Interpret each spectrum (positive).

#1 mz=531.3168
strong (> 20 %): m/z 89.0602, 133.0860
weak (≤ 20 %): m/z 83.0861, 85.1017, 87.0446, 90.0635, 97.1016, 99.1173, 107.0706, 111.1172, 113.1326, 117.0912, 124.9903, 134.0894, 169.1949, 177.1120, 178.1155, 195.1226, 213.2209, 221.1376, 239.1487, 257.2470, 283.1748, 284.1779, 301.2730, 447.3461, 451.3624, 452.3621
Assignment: Tentatively CCCCCCCCCCCCOCCOCCOCCOCCOCCOCCOS(=O)(=O)O or a related isomer (C24H50O10S, [M+H]+). Observed at 5.4 min.
Fragment ions: 451.3624: C24H51O7+ loss of SO3; 283.1748: C12H27O7+; 257.2470: C16H33O2+; 177.1120: C8H17O4+; 133.0860: C6H13O3+; 97.1016: C7H13+; 89.0602: C4H9O2+; 85.1017: C6H13+
Structure candidates for C24H50O10S [M+H]+, most likely first: CCCCCCCCCCCCOCCOCCOCCOCCOCCOCCOS(=O)(=O)O, p=0.60; other, p=0.40

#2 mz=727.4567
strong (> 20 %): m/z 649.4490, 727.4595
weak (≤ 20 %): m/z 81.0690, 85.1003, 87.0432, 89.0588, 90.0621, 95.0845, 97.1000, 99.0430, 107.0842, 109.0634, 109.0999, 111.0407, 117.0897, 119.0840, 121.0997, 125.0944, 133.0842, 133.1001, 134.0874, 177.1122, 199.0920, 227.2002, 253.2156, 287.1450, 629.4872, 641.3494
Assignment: Tentative composition C37H68NaO12+. This ion alone may not settle the call. Observed at 5.4 min.

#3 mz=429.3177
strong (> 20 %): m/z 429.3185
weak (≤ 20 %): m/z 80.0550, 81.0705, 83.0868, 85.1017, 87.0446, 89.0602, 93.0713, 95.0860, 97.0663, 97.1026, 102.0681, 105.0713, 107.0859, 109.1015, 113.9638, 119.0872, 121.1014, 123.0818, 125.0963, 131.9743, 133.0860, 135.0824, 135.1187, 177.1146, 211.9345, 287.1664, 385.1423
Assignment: Tentatively Laureth-5, CCCCCCCCCCCCOCCOCCOCCOCCOCCO or a related isomer (C22H46O6, [M+Na]+). Class: Organooxygen compounds. This ion alone may not settle the call. Observed at 5.4 min.
Fragment ions: 429.3185: C22H46NaO6+ precursor; 125.0963: C8H13O+; 121.1014: C9H13+; 109.1015: C8H13+; 107.0859: C8H11+; 95.0860: C7H11+; 87.0446: C4H7O2+; 85.1017: C6H13+; 81.0705: C6H9+

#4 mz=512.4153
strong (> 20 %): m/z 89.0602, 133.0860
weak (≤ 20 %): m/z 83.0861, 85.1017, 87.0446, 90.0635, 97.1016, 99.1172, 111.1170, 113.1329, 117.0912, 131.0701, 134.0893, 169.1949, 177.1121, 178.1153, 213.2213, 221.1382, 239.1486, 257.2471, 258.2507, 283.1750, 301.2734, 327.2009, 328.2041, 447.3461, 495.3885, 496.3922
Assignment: Likely Dodecylheptaglycol, CCCCCCCCCCCCOCCOCCOCCOCCOCCOCCOCCO or a close isomer (C26H54O8, [M+NH4]+). Class: Organooxygen compounds. Observed at 5.4 min.
Fragment ions: 495.3885: C26H55O8+ loss of NH3; 327.2009: C14H31O8+ loss of C12H27N; 257.2471: C16H33O2+; 177.1121: C8H17O4+; 133.0860: C6H13O3+; 117.0912: C6H13O2+; 89.0602: C4H9O2+; 87.0446: C4H7O2+; 85.1017: C6H13+
Structure candidates for C26H54O8 [M+NH4]+, most likely first: Dodecylheptaglycol, CCCCCCCCCCCCOCCOCCOCCOCCOCCOCCOCCO, p=0.70; other, p=0.30

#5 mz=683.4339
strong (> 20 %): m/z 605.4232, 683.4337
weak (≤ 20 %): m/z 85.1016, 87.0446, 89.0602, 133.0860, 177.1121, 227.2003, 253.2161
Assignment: Composition C35H64NaO11+; not identified further. This ion alone may not settle the call. Observed at 5.4 min.

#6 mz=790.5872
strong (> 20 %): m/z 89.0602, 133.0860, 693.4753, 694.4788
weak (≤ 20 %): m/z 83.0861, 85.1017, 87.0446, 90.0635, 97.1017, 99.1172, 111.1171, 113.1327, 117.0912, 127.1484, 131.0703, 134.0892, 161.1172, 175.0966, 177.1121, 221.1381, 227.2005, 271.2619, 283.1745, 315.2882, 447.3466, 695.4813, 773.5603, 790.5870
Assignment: Composition C39H84NO14+; not identified further. Class: Organooxygen compounds. Observed at 5.4 min.
Fragment ions: 790.5870: C39H84NO14+ precursor; 177.1121: C8H17O4+; 133.0860: C6H13O3+; 117.0912: C6H13O2+; 89.0602: C4H9O2+; 87.0446: C4H7O2+; 85.1017: C6H13+

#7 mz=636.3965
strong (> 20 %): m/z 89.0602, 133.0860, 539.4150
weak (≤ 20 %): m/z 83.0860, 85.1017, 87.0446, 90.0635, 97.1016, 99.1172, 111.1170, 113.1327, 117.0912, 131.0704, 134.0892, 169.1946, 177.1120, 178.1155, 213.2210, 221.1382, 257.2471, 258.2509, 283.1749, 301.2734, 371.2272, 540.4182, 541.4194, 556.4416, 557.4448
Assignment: Likely CCCCCCCCCCCCOCCOCCOCCOCCOCCOCCOCCOCCOS(=O)(=O)O or a close isomer (C28H58O12S, [M+NH4]+). Class: Organic sulfuric acids and derivatives. Observed at 5.4 min.
Fragment ions: 539.4150: C28H59O9+ loss of H3NO3S; 371.2272: C16H35O9+; 301.2734: C18H37O3+; 257.2471: C16H33O2+; 221.1382: C10H21O5+; 177.1120: C8H17O4+; 133.0860: C6H13O3+; 117.0912: C6H13O2+; 97.1016: C7H13+; 89.0602: C4H9O2+; 87.0446: C4H7O2+; 85.1017: C6H13+
Structure candidates for C28H58O12S [M+NH4]+, most likely first: CCCCCCCCCCCCOCCOCCOCCOCCOCCOCCOCCOCCOS(=O)(=O)O, p=0.71; other, p=0.29

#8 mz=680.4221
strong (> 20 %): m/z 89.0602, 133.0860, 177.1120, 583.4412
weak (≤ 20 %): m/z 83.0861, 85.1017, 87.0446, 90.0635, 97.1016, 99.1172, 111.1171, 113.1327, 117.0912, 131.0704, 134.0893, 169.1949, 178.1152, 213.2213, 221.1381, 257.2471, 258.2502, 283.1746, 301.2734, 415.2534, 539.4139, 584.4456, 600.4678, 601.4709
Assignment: Tentatively CCCCCCCCCCCCOCCOCCOCCOCCOCCOCCOCCOCCOCCOS(=O)(=O)O or a related isomer (C30H62O13S, [M+NH4]+). Class: Organic sulfuric acids and derivatives. Observed at 5.5 min.
Fragment ions: 583.4412: C30H63O10+ loss of H3NO3S; 415.2534: C18H39O10+; 301.2734: C18H37O3+; 257.2471: C16H33O2+; 221.1381: C10H21O5+; 177.1120: C8H17O4+; 133.0860: C6H13O3+; 117.0912: C6H13O2+; 97.1016: C7H13+; 89.0602: C4H9O2+; 87.0446: C4H7O2+; 85.1017: C6H13+
Structure candidates for C30H62O13S [M+NH4]+, most likely first: CCCCCCCCCCCCOCCOCCOCCOCCOCCOCCOCCOCCOCCOS(=O)(=O)O, p=0.57; other, p=0.43

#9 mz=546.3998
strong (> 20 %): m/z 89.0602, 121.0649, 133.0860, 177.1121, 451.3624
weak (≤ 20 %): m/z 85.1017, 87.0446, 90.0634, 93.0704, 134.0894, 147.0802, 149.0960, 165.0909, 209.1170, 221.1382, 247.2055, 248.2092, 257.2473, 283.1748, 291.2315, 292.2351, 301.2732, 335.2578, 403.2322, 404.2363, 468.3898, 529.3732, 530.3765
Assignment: Tentatively CCCCCCCCCc1ccc(OCCOCCOCCOCCOCCOCCOCCO)cc1 or a related isomer (C29H52O8, [M+NH4]+). Observed at 5.5 min.
Fragment ions: 529.3732: C29H53O8+ loss of NH3; 451.3624: C24H51O7+ loss of C5H5NO; 403.2322: C20H35O8+ loss of C9H21N; 291.2315: C19H31O2+; 283.1748: C12H27O7+; 257.2473: C16H33O2+; 247.2055: C17H27O+; 209.1170: C12H17O3+; 165.0909: C10H13O2+; 147.0802: C10H11O+; 121.0649: C8H9O+; 87.0446: C4H7O2+; 85.1017: C6H13+
Structure candidates for C29H52O8 [M+NH4]+, most likely first: CCCCCCCCCc1ccc(OCCOCCOCCOCCOCCOCCOCCO)cc1, p=0.22; CCCCCCC(C)(C)c1ccc(OCCOCCOCCOCCOCCOCCOCCO)cc1, p=0.18; other, p=0.60

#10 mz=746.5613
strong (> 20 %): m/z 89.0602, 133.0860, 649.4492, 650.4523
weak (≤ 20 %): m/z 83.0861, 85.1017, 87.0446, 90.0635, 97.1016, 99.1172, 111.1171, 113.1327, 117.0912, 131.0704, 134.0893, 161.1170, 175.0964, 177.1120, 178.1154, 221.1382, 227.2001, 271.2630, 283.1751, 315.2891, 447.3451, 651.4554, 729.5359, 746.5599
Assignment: C37H80NO13+; most likely C37H76O13 as [M+NH4]+. No structure assigned. Observed at 5.5 min.
Fragment ions: 746.5599: C37H80NO13+ precursor; 177.1120: C8H17O4+; 133.0860: C6H13O3+; 117.0912: C6H13O2+; 89.0602: C4H9O2+; 87.0446: C4H7O2+; 85.1017: C6H13+
Structure candidates for C37H76O13 [M+NH4]+, most likely first: CCCCCCCCCCCCCOCCOCCOCCOCCOCCOCCOCCOCCOCCOCCOCCOCCO, p=0.37; CC(C)CCCCCCCCCCOCCOCCOCCOCCOCCOCCOCCOCCOCCOCCOCCOCCO, p=0.04; other, p=0.59

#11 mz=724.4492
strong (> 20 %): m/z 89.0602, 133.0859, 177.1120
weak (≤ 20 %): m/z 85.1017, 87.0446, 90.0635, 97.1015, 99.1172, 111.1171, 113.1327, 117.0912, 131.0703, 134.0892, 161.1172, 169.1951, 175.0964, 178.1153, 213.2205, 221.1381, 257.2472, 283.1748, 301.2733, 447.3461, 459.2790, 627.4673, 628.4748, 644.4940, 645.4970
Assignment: Tentatively CCCCCCCCCCCCOCCOCCOCCOCCOCCOCCOCCOCCOCCOCCOS(=O)(=O)O or a related isomer (C32H66O14S, [M+NH4]+). Observed at 5.5 min.
Fragment ions: 627.4673: C32H67O11+ loss of H3NO3S; 301.2733: C18H37O3+; 257.2472: C16H33O2+; 221.1381: C10H21O5+; 177.1120: C8H17O4+; 133.0859: C6H13O3+; 117.0912: C6H13O2+; 89.0602: C4H9O2+; 87.0446: C4H7O2+; 85.1017: C6H13+
Structure candidates for C32H66O14S [M+NH4]+, most likely first: CCCCCCCCCCCCOCCOCCOCCOCCOCCOCCOCCOCCOCCOCCOS(=O)(=O)O, p=0.66; other, p=0.34

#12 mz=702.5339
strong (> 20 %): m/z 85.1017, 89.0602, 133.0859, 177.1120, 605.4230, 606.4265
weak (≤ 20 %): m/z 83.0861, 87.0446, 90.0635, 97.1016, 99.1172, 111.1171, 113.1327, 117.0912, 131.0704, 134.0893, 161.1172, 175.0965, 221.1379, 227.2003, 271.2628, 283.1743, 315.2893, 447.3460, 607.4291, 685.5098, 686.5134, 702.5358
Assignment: Tentatively CCCCCCCCCCCCCOCCOCCOCCOCCOCCOCCOCCOCCOCCOCCOCCO or a related isomer (C35H72O12, [M+NH4]+). Observed at 5.5 min.
Fragment ions: 702.5358: C35H76NO12+ precursor; 685.5098: C35H73O12+ loss of NH3; 227.2003: C14H27O2+; 221.1379: C10H21O5+; 177.1120: C8H17O4+; 133.0859: C6H13O3+; 117.0912: C6H13O2+; 111.1171: C8H15+; 89.0602: C4H9O2+; 87.0446: C4H7O2+; 85.1017: C6H13+
Structure candidates for C35H72O12 [M+NH4]+, most likely first: CCCCCCCCCCCCCOCCOCCOCCOCCOCCOCCOCCOCCOCCOCCOCCO, p=0.32; CC(C)CCCCCCCCCCOCCOCCOCCOCCOCCOCCOCCOCCOCCOCCOCCO, p=0.04; other, p=0.64

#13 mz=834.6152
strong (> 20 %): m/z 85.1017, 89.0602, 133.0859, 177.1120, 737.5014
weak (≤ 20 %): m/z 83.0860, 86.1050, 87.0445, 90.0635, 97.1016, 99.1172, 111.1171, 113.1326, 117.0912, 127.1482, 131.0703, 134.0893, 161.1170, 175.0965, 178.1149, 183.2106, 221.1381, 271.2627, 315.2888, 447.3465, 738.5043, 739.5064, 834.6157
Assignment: Tentatively CCCCCCCCCCCCCOCCOCCOCCOCCOCCOCCOCCOCCOCCOCCOCCOCCOCCOCCO or a related isomer (C41H84O15, [M+NH4]+). Observed at 5.5 min.
Fragment ions: 834.6157: C41H88NO15+ precursor; 221.1381: C10H21O5+; 177.1120: C8H17O4+; 133.0859: C6H13O3+; 131.0703: C6H11O3+; 117.0912: C6H13O2+; 89.0602: C4H9O2+; 87.0445: C4H7O2+; 85.1017: C6H13+
Structure candidates for C41H84O15 [M+NH4]+, most likely first: CCCCCCCCCCCCCOCCOCCOCCOCCOCCOCCOCCOCCOCCOCCOCCOCCOCCOCCO, p=0.37; CC(C)CCCCCCCCCCOCCOCCOCCOCCOCCOCCOCCOCCOCCOCCOCCOCCOCCOCCO, p=0.05; other, p=0.58

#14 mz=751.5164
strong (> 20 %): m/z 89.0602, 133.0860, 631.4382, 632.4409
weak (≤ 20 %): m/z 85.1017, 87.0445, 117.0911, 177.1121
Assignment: C37H76NaO13+; most likely C37H76O13 as [M+Na]+. No structure assigned. This ion alone may not settle the call. Observed at 5.5 min.
Fragment ions: 631.4382: C32H64NaO10+ loss of C5H12O3; 177.1121: C8H17O4+; 133.0860: C6H13O3+; 117.0911: C6H13O2+; 89.0602: C4H9O2+; 87.0445: C4H7O2+; 85.1017: C6H13+

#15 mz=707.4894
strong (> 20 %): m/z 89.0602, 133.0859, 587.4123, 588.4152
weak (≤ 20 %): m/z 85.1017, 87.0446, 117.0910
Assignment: C35H72NaO12+; most likely C35H72O12 as [M+Na]+. No structure assigned. Class: Organooxygen compounds. This ion alone may not settle the call. Observed at 5.5 min.
Fragment ions: 587.4123: C30H60NaO9+ loss of C5H12O3; 133.0859: C6H13O3+; 117.0910: C6H13O2+; 89.0602: C4H9O2+; 87.0446: C4H7O2+; 85.1017: C6H13+

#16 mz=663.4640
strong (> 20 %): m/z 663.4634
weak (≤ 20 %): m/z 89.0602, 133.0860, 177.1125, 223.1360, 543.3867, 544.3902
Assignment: Tentatively C13-Alcohol-10-ethoxylate, CCCCCCCCCCCCCOCCOCCOCCOCCOCCOCCOCCOCCOCCOCCO or a related isomer (C33H68O11, [M+Na]+). Class: Organooxygen compounds. This ion alone may not settle the call. Observed at 5.5 min.
Fragment ions: 663.4634: C33H68NaO11+ precursor; 543.3867: C28H56NaO8+ loss of C5H12O3; 177.1125: C8H17O4+; 133.0860: C6H13O3+; 89.0602: C4H9O2+

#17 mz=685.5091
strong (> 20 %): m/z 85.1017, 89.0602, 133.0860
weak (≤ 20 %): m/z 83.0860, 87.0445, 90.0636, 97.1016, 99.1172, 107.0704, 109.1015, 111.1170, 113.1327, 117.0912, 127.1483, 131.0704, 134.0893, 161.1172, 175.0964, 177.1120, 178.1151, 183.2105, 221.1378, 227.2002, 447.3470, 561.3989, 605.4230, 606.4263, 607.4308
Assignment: Tentative composition C35H73O12+. This ion alone may not settle the call. Observed at 5.5 min.
Fragment ions: 227.2002: C14H27O2+; 177.1120: C8H17O4+; 133.0860: C6H13O3+; 117.0912: C6H13O2+; 99.1172: C7H15+; 89.0602: C4H9O2+; 87.0445: C4H7O2+; 85.1017: C6H13+

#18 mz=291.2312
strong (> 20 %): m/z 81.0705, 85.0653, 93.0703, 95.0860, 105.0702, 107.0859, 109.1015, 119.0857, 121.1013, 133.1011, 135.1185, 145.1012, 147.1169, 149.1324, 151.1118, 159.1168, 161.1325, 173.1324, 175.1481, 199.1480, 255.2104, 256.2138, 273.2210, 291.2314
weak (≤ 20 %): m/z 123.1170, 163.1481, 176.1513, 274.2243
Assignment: Tentative composition C19H31O2+. A better scan would help confirm this. Observed at 5.5 min.
Fragment ions: 291.2314: C19H31O2+ precursor; 273.2210: C19H29O+ loss of H2O; 255.2104: C19H27+ loss of 2 H2O; 175.1481: C13H19+ loss of C6H12O2; 173.1324: C13H17+ loss of C6H14O2; 163.1481: C12H19+ loss of C7H12O2; 161.1325: C12H17+ loss of C7H14O2; 159.1168: C12H15+ loss of C7H16O2; 151.1118: C10H15O+ loss of C9H16O; 149.1324: C11H17+ loss of C8H14O2; 147.1169: C11H15+ loss of C8H16O2; 145.1012: C11H13+ loss of C8H18O2; 133.1011: C10H13+ loss of C9H18O2; 123.1170: C9H15+ loss of C10H16O2; 121.1013: C9H13+ loss of C10H18O2; 119.0857: C9H11+ loss of C10H20O2; 109.1015: C8H13+ loss of C11H18O2; 107.0859: C8H11+ loss of C11H20O2; 105.0702: C8H9+ loss of C11H22O2; 95.0860: C7H11+ loss of C12H20O2; 93.0703: C7H9+ loss of C12H22O2; 85.0653: C5H9O+; 81.0705: C6H9+
Structure candidates for C19H30O2 [M+H]+, most likely first: androst-5-en-3beta,17beta-diol, CC12CCC(O)CC1=CCC1C2CCC2(C)C(O)CCC12, p=0.19; other, p=0.81

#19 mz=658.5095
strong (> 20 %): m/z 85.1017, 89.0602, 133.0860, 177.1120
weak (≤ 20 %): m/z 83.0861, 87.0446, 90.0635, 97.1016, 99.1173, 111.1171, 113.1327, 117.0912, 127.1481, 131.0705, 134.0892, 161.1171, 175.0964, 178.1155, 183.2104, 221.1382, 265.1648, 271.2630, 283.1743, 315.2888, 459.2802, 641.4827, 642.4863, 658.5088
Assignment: Tentatively C13-Alcohol-10-ethoxylate, CCCCCCCCCCCCCOCCOCCOCCOCCOCCOCCOCCOCCOCCOCCO or a related isomer (C33H68O11, [M+NH4]+). Class: Organooxygen compounds. Observed at 5.6 min.
Fragment ions: 658.5088: C33H72NO11+ precursor; 641.4827: C33H69O11+ loss of NH3; 459.2802: C20H43O11+ loss of C13H29N; 221.1382: C10H21O5+; 183.2104: C13H27+; 177.1120: C8H17O4+; 133.0860: C6H13O3+; 117.0912: C6H13O2+; 89.0602: C4H9O2+; 87.0446: C4H7O2+; 85.1017: C6H13+
Structure candidates for C33H68O11 [M+NH4]+, most likely first: C13-Alcohol-10-ethoxylate, CCCCCCCCCCCCCOCCOCCOCCOCCOCCOCCOCCOCCOCCOCCO, p=0.38; CC(C)CCCCCCCCCCOCCOCCOCCOCCOCCOCCOCCOCCOCCOCCO, p=0.04; other, p=0.58

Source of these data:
Species: Homo sapiens
Acquired on: Q Exactive
Preparation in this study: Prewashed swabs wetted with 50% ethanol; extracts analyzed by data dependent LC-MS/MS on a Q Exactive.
Material: skin and surface swab
Extract: 50% ethanol swab
Dataset: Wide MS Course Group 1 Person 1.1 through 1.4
